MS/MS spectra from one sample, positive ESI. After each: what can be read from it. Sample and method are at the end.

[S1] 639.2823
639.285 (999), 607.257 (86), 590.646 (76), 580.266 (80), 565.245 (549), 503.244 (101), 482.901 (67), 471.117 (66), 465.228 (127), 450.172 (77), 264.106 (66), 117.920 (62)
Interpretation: Best ion formula, uncertain: C36H39N4O7+. Estimated probability 0.61. Retention time: 14.9 min.
Peak assignments: 450.172 C29H24NO4+ (loss of C7H15N3O3); 565.245 C33H33N4O5+ (loss of C3H6O2); 580.266 C34H36N4O5+•; 607.257 C35H35N4O6+ (loss of CH4O); 639.285 precursor

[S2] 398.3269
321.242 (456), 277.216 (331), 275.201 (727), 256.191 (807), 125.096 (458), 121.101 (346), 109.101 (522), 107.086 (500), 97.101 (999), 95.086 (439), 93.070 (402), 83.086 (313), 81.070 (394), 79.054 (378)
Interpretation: Best ion formula, uncertain: C23H44NO4+. Another ion of the same compound would help confirm this. Estimated probability 0.75. Retention time: 13.9 min.
Peak assignments: 79.054 C6H7+; 81.070 C6H9+; 83.086 C6H11+; 93.070 C7H9+; 95.086 C7H11+; 97.101 C7H13+; 107.086 C8H11+; 109.101 C8H13+; 121.101 C9H13+; 125.096 C8H13O+; 256.191 C14H26NO3+ (loss of C9H18O); 321.242 C20H33O3+ (loss of C3H11NO)

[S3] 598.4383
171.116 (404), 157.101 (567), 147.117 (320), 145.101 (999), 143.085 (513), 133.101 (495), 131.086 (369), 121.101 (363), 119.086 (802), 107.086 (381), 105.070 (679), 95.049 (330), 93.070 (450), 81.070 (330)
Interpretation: Formula candidates: C37H61NO3P+, score 0.11. Low-mass fragments fit 171.116 C13H15+, 157.101 C12H13+, 147.117 C11H15+, 145.101 C11H13+, 143.085 C11H11+, 133.101 C10H13+, 131.086 C10H11+, 121.101 C9H13+, 119.086 C9H11+, 107.086 C8H11+, 105.070 C8H9+, 95.049 C6H7O+, 93.070 C7H9+, 81.070 C6H9+. Retention time: 15.4 min.

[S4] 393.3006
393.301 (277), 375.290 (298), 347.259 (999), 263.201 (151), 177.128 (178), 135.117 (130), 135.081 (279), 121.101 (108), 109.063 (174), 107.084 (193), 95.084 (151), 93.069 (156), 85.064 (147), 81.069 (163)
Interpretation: Best ion formula, uncertain: C24H41O4+. Estimated probability 0.86. Retention time: 13.7 min.
Peak assignments: 121.101 C9H13+; 135.081 C9H11O+; 135.117 C10H15+; 177.128 C12H17O+; 263.201 C17H27O2+ (loss of C7H14O2); 347.259 C22H35O3+ (loss of C2H6O); 375.290 C24H39O3+ (loss of H2O); 393.301 precursor

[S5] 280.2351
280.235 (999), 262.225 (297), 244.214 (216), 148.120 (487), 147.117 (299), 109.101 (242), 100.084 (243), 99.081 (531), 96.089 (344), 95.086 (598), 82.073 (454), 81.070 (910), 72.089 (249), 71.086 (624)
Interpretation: Best ion formula, uncertain: C18H31O2+. What was isolated is the M+1 isotope of that ion. Estimated probability 0.61. Retention time: 14.1 min.

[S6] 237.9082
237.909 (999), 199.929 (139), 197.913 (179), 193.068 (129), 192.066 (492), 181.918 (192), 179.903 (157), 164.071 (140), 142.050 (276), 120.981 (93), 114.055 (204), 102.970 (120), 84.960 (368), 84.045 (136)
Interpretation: Unassigned. Retention time: 16.3 min.

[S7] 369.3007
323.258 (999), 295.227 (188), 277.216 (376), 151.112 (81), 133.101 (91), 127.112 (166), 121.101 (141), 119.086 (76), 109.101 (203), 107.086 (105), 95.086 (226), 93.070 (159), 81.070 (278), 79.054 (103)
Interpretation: Best ion formula, uncertain: C22H41O4+. This scan alone may not settle the call. Estimated probability 0.69. Retention time: 14.3 min.
Ranked candidates for C22H40O4 [M+H]+: diethyl (Z)-octadec-9-enedioate, CCOC(=O)CCCCCCCC=CCCCCCCCC(=O)OCC (0.22); other (0.78)
Peak assignments: 79.054 C6H7+; 81.070 C6H9+; 93.070 C7H9+; 95.086 C7H11+; 107.086 C8H11+; 109.101 C8H13+; 119.086 C9H11+; 121.101 C9H13+; 127.112 C8H15O+; 133.101 C10H13+; 151.112 C10H15O+; 295.227 C18H31O3+ (loss of C4H10O); 323.258 C20H35O3+ (loss of C2H6O)

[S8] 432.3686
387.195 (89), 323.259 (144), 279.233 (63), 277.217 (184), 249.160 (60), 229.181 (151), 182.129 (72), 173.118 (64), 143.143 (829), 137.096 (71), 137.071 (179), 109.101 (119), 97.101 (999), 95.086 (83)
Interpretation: Formula candidates: C24H50NO5+, score 0.26. Low-mass fragments fit 173.118 C9H17O3+, 143.143 C9H19O+, 137.096 C9H13O+, 137.071 C7H9N2O+, 109.101 C8H13+, 97.101 C7H13+, 95.086 C7H11+. Retention time: 14.3 min.

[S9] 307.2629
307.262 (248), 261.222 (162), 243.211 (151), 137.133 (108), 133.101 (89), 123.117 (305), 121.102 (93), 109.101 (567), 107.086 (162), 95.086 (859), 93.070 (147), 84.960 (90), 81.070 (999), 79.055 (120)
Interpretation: Likely formula C20H34O2 ([M+H]+, ion C20H35O2+). Class: Fatty Acyls. Estimated probability 0.97. Retention time: 16.1 min.
Peak assignments: 79.055 C6H7+; 81.070 C6H9+; 93.070 C7H9+; 95.086 C7H11+; 107.086 C8H11+; 109.101 C8H13+ (loss of C12H22O2); 121.102 C9H13+ (loss of C11H22O2); 123.117 C9H15+ (loss of C11H20O2); 133.101 C10H13+ (loss of C10H22O2); 137.133 C10H17+ (loss of C10H18O2); 243.211 C18H27+ (loss of C2H8O2); 261.222 C18H29O+ (loss of C2H6O); 307.262 precursor

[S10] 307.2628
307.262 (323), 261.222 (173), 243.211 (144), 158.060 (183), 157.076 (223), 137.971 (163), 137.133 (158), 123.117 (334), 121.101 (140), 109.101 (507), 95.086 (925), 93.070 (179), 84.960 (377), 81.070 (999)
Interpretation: Likely formula C20H34O2 ([M+H]+, ion C20H35O2+). Class: Fatty Acyls. Estimated probability 0.93. Retention time: 15.7 min.
Peak assignments: 81.070 C6H9+; 93.070 C7H9+; 95.086 C7H11+; 109.101 C8H13+ (loss of C12H22O2); 121.101 C9H13+ (loss of C11H22O2); 123.117 C9H15+ (loss of C11H20O2); 137.133 C10H17+ (loss of C10H18O2); 243.211 C18H27+ (loss of C2H8O2); 261.222 C18H29O+ (loss of C2H6O); 307.262 precursor

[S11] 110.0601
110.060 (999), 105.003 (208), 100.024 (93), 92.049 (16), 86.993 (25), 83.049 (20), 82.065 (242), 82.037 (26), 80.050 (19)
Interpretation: Ion formula C6H8NO+; adduct and structure open. Retention time: 16.7 min.

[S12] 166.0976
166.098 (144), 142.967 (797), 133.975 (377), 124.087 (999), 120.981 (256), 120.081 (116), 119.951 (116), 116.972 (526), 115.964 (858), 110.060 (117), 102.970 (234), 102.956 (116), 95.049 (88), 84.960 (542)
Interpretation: Best ion formula, uncertain: C8H12N3O+. The call may need more than this one scan. Some main peaks are unassigned, so the spectrum may be mixed. Retention time: 15.5 min.

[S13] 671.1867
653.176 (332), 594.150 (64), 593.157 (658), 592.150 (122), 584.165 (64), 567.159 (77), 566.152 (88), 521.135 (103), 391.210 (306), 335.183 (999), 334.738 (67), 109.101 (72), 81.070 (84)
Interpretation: Losses from the precursor: H2O to 653.176. Low-mass fragments fit 109.101 C8H13+, 81.070 C6H9+. Retention time: 14.7 min.

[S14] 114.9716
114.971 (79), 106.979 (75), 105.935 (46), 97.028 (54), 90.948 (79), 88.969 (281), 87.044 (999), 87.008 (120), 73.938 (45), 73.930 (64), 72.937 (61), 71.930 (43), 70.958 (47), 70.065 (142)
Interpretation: Likely inorganic or metal-containing ion. Estimated probability 0.80. Retention time: 16.7 min.

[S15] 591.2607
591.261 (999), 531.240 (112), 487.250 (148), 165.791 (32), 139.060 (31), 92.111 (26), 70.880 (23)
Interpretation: Formula candidates: C22H43N2O16+, score 0.36. Losses from the precursor: C2H4O2 to 531.240. Retention time: 15.0 min.

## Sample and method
Organism or sample type: Solanum lycopersicum
Instrument: Q Exactive
Preparation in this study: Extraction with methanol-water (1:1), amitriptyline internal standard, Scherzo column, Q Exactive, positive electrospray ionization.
Material: Seedling
Extract: methanol-water (1:1)
Method: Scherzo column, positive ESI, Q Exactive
Time: 1 days post planting
Study: Tomato Endophyte Positive Mode
MassIVE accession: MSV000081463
